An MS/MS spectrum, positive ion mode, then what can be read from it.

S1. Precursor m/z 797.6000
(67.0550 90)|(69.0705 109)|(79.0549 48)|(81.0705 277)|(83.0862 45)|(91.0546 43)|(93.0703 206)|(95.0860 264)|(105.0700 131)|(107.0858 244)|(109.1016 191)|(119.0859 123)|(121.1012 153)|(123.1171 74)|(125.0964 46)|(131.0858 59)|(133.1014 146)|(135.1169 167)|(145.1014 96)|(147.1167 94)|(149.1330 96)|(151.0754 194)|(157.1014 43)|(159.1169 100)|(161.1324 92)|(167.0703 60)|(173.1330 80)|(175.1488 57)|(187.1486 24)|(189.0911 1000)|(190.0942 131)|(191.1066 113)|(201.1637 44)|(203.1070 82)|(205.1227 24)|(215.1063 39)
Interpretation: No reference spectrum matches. No confident formula. Fragments with one fitting formula: 173.1330 C13H17+, 161.1324 C12H17+, 159.1169 C12H15+, 149.1330 C11H17+, 145.1014 C11H13+, 131.0858 C10H11+, 123.1171 C9H15+, 119.0859 C9H11+, 109.1016 C8H13+, 107.0858 C8H11+, 105.0700 C8H9+, 95.0860 C7H11+, 93.0703 C7H9+, 81.0705 C6H9+, 69.0705 C5H9+. tR 9.3 min.

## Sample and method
Organism or sample type: Euphorbiaceae
MS platform: Q-Exactive Plus
Preparation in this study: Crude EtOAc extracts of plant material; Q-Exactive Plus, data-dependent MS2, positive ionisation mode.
Extract: ethyl acetate
Method: Q-Exactive Plus, ddMS2, positive mode
Setting: New Caledonia
Material: plant crude extract
Title: New Caledonian Euphorbiaceae part1
